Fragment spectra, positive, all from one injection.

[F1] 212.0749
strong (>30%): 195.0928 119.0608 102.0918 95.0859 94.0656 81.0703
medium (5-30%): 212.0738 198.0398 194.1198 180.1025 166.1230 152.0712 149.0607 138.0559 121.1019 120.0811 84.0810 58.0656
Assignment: Fragments with one fitting formula: 152.0712 C8H10NO2+, 138.0559 C7H8NO2+, 121.1019 C9H13+, 120.0811 C8H10N+, 95.0859 C7H11+, 94.0656 C6H8N+, 84.0810 C5H10N+, 81.0703 C6H9+, 58.0656 C3H8N+. Commonly read as 84.0810 (lysine or pipecolate immonium), though other structures fit. RT 636 s.

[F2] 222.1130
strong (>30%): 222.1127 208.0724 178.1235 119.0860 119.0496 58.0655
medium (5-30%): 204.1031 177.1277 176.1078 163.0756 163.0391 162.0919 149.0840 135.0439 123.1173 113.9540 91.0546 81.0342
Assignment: Likely formula C12H15NO3 ([M+H]+, ion C12H16NO3+). RT 641 s.
Assigned peaks: 58.0655 C3H8N+; 81.0342 C5H5O+; 91.0546 C7H7+; 119.0496 C8H7O+; 119.0860 C9H11+; 123.1173 C9H15+ loss of C3HNO3; 135.0439 C8H7O2+ loss of C4H9NO; 149.0840 C9H11NO+•; 162.0919 C10H12NO+ loss of C2H4O2; 163.0391 C9H7O3+ loss of C3H9N; 163.0756 C10H11O2+ loss of C2H5NO; 176.1078 C11H14NO+ loss of CH2O2; 178.1235 C11H16NO+ loss of CO2; 204.1031 C12H14NO2+ loss of H2O; 222.1127 precursor

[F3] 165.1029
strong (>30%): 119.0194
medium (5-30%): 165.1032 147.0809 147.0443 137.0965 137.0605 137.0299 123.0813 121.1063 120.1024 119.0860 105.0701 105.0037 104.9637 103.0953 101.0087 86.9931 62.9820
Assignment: Best ion formula, uncertain: C9H13N2O+. This spectrum alone may not be enough to confirm it. Some main peaks are unassigned, so the spectrum may be mixed. RT 646 s.

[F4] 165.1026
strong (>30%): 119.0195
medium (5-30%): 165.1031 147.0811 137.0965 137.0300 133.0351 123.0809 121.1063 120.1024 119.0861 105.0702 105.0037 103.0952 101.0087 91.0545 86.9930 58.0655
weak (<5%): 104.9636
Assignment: Best ion formula, uncertain: C9H13N2O+. This spectrum alone may not be enough to confirm it. Some main peaks are unassigned, so the spectrum may be mixed. RT 649 s.

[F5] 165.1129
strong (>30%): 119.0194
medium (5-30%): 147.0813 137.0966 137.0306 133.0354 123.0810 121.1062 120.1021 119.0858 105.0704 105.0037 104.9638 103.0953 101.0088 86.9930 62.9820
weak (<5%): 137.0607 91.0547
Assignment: Fragments with one fitting formula: 120.1021 C5H14NO2+. RT 649 s.

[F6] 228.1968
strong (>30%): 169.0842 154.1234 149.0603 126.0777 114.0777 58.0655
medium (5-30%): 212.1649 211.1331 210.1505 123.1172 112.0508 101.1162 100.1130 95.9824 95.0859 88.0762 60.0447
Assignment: Best ion formula, uncertain: C13H26NO2+. RT 652 s.

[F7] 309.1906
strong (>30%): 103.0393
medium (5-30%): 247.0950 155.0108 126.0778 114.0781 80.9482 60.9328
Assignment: Likely formula C14H28O7 ([M+H]+, ion C14H29O7+). A better scan would help confirm this. RT 652 s.
Assigned peaks: 103.0393 C4H7O3+
Chance of each structure for C14H28O7 [M+H]+: 2-[2-[2-[2-(2-butoxyethoxy)ethoxy]ethoxy]ethoxy]acetic acid, CCCCOCCOCCOCCOCCOCC(=O)O: 5%; CCCCOC(=O)COCCOCCOCCOCCO: 4%; CC(C)(C)OC(=O)COCCOCCOCCOCCO: 3%; something else: 88%

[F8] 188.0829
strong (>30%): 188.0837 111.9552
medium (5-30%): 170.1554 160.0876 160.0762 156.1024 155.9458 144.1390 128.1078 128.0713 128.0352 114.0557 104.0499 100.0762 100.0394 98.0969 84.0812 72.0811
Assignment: Best ion formula, uncertain: C10H10N3O+. A better scan would help confirm this. Some main peaks are unassigned, so the spectrum may be mixed. RT 656 s.

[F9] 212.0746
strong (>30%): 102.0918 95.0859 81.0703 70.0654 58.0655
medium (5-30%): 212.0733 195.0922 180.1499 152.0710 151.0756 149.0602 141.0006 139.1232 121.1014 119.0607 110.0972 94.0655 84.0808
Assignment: Ranked ion formulas (unconfirmed): C10H14NO2S+ (84% of fragment height). If right, neutral C10H13NO2S, [M+H]+. If C10H14NO2S+: assigned ions: 152.0710 C8H10NO2+, 151.0756 C9H11O2+, 149.0602 C9H9O2+, 141.0006 C6H5O2S+, 121.1014 C9H13+, 110.0972 C7H12N+, 95.0859 C7H11+, 94.0655 C6H8N+, 84.0808 C5H10N+, 81.0703 C6H9+, 70.0654 C4H8N+, 58.0655 C3H8N+. RT 658 s.

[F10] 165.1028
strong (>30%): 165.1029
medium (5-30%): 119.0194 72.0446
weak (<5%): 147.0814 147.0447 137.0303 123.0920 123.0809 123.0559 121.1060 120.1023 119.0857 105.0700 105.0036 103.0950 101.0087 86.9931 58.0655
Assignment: Ion formula C9H13N2O+; adduct and structure open. A better scan would help confirm this. RT 658 s.

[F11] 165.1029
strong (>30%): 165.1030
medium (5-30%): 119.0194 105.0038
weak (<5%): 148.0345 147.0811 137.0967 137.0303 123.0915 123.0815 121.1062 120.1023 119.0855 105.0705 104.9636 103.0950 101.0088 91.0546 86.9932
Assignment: Ion formula C9H13N2O+; adduct and structure open. A better scan would help confirm this. RT 661 s.

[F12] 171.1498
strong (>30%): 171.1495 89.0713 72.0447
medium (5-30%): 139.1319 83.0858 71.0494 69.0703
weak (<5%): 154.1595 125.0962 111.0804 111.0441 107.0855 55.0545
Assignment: [M+H]+ of C9H18N2O; best candidate, uncertain: 3-Cyclohexyl-1,1-dimethylurea, CN(C)C(=O)NC1CCCCC1. RT 663 s.
Assigned peaks: 55.0545 C4H7+; 69.0703 C5H9+; 71.0494 C4H7O+; 72.0447 C3H6NO+ loss of C6H13N; 83.0858 C6H11+ loss of C3H8N2O; 89.0713 C3H9N2O+ loss of C6H10; 107.0855 C8H11+ loss of CH8N2O; 111.0804 C7H11O+ loss of C2H8N2; 125.0962 C8H13O+ loss of CH6N2; 171.1495 precursor
Chance of each structure for C9H18N2O [M+H]+: 3-Cyclohexyl-1,1-dimethylurea, CN(C)C(=O)NC1CCCCC1: 63%; something else: 37%

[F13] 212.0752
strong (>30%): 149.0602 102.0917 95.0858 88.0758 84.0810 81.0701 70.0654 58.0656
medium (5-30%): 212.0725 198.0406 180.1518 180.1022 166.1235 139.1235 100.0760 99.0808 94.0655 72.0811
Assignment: Fragments with one fitting formula: 100.0760 C5H10NO+, 99.0808 C6H11O+, 95.0858 C7H11+, 94.0655 C6H8N+, 88.0758 C4H10NO+, 84.0810 C5H10N+, 81.0701 C6H9+, 72.0811 C4H10N+, 70.0654 C4H8N+, 58.0656 C3H8N+. Commonly read as 84.0810 (lysine or pipecolate immonium), 70.0654 (proline immonium), though other structures fit. RT 664 s.

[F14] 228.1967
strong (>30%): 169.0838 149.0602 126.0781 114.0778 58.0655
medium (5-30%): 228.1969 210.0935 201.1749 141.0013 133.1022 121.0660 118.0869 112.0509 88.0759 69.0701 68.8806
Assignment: Best ion formula, uncertain: C13H26NO2+. RT 664 s.

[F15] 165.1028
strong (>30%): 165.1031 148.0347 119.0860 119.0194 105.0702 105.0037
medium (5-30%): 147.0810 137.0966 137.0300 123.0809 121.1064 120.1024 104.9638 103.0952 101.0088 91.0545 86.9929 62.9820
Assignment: Ion formula C9H13N2O+; adduct and structure open. A better scan would help confirm this. RT 665 s.

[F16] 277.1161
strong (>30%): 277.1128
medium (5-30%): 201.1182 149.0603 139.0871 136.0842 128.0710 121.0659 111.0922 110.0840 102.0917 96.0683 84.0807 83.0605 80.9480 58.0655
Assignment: Fragments with one fitting formula: 139.0871 C7H11N2O+, 128.0710 C6H10NO2+, 111.0922 C6H11N2+, 102.0917 C5H12NO+, 84.0807 C5H10N+, 83.0605 C4H7N2+, 58.0655 C3H8N+. Commonly read as 84.0807 (lysine or pipecolate immonium), though other structures fit. RT 666 s.

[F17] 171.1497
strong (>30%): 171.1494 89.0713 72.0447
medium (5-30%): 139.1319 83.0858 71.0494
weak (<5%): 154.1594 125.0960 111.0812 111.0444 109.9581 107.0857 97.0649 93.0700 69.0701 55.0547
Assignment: [M+H]+ of C9H18N2O; best candidate, uncertain: 3-Cyclohexyl-1,1-dimethylurea, CN(C)C(=O)NC1CCCCC1. RT 667 s.
Assigned peaks: 55.0547 C4H7+; 69.0701 C5H9+; 71.0494 C4H7O+; 72.0447 C3H6NO+ loss of C6H13N; 83.0858 C6H11+ loss of C3H8N2O; 89.0713 C3H9N2O+ loss of C6H10; 93.0700 C7H9+ loss of C2H10N2O; 97.0649 C6H9O+ loss of C3H10N2; 107.0857 C8H11+ loss of CH8N2O; 111.0812 C7H11O+ loss of C2H8N2; 125.0960 C8H13O+ loss of CH6N2; 171.1494 precursor
Chance of each structure for C9H18N2O [M+H]+: 3-Cyclohexyl-1,1-dimethylurea, CN(C)C(=O)NC1CCCCC1: 63%; something else: 37%

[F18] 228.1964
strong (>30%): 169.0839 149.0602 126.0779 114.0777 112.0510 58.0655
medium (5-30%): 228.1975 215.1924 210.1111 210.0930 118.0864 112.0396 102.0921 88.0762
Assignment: Best ion formula, uncertain: C13H26NO2+. RT 668 s.

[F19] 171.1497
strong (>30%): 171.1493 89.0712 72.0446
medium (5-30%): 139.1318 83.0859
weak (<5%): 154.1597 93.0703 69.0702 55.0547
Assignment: [M+H]+ of C9H18N2O; best candidate, uncertain: 3-Cyclohexyl-1,1-dimethylurea, CN(C)C(=O)NC1CCCCC1. RT 671 s.
Assigned peaks: 55.0547 C4H7+; 69.0702 C5H9+; 72.0446 C3H6NO+ loss of C6H13N; 83.0859 C6H11+ loss of C3H8N2O; 89.0712 C3H9N2O+ loss of C6H10; 93.0703 C7H9+ loss of C2H10N2O; 171.1493 precursor
Chance of each structure for C9H18N2O [M+H]+: 3-Cyclohexyl-1,1-dimethylurea, CN(C)C(=O)NC1CCCCC1: 63%; something else: 37%

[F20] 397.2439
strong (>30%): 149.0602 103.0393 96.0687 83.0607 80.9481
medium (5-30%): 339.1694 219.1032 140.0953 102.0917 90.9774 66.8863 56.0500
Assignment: Fragments with one fitting formula: 103.0393 C4H7O3+, 102.0917 C5H12NO+, 83.0607 C4H7N2+, 56.0500 C3H6N+. RT 671 s.

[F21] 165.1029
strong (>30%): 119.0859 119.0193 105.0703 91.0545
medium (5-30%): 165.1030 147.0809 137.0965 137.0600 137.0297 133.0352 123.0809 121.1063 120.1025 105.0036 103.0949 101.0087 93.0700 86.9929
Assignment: Ion formula C9H13N2O+; adduct and structure open. RT 672 s.

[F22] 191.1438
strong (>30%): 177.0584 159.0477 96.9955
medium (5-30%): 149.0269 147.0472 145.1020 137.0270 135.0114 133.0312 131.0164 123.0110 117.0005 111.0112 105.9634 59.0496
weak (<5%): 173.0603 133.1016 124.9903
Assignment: Best ion formula, uncertain: C13H19O+. Some main peaks are unassigned, so the spectrum may be mixed. RT 672 s.

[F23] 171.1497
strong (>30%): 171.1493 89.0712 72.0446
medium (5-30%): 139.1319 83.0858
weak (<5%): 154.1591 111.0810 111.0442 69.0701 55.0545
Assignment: [M+H]+ of C9H18N2O; best candidate, uncertain: 3-Cyclohexyl-1,1-dimethylurea, CN(C)C(=O)NC1CCCCC1. RT 675 s.
Assigned peaks: 55.0545 C4H7+; 69.0701 C5H9+; 72.0446 C3H6NO+ loss of C6H13N; 83.0858 C6H11+ loss of C3H8N2O; 89.0712 C3H9N2O+ loss of C6H10; 111.0810 C7H11O+ loss of C2H8N2; 171.1493 precursor
Chance of each structure for C9H18N2O [M+H]+: 3-Cyclohexyl-1,1-dimethylurea, CN(C)C(=O)NC1CCCCC1: 64%; something else: 36%

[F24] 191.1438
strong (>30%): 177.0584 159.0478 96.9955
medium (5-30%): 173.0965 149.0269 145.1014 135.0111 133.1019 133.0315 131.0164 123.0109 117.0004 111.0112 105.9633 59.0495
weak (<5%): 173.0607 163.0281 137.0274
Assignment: Best ion formula, uncertain: C13H19O+. Some main peaks are unassigned, so the spectrum may be mixed. RT 676 s.

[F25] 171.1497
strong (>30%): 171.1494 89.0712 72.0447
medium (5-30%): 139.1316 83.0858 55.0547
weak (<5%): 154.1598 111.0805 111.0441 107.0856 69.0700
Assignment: [M+H]+ of C9H18N2O; best candidate, uncertain: 3-Cyclohexyl-1,1-dimethylurea, CN(C)C(=O)NC1CCCCC1. RT 678 s.
Assigned peaks: 55.0547 C4H7+; 69.0700 C5H9+; 72.0447 C3H6NO+ loss of C6H13N; 83.0858 C6H11+ loss of C3H8N2O; 89.0712 C3H9N2O+ loss of C6H10; 107.0856 C8H11+ loss of CH8N2O; 111.0805 C7H11O+ loss of C2H8N2; 171.1494 precursor
Chance of each structure for C9H18N2O [M+H]+: 3-Cyclohexyl-1,1-dimethylurea, CN(C)C(=O)NC1CCCCC1: 64%; something else: 36%

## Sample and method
Instrument: Q Exactive
Preparation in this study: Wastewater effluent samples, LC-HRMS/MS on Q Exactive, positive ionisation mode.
Method: positive mode LC-MS/MS Q Exactive
Material: wastewater effluent
Data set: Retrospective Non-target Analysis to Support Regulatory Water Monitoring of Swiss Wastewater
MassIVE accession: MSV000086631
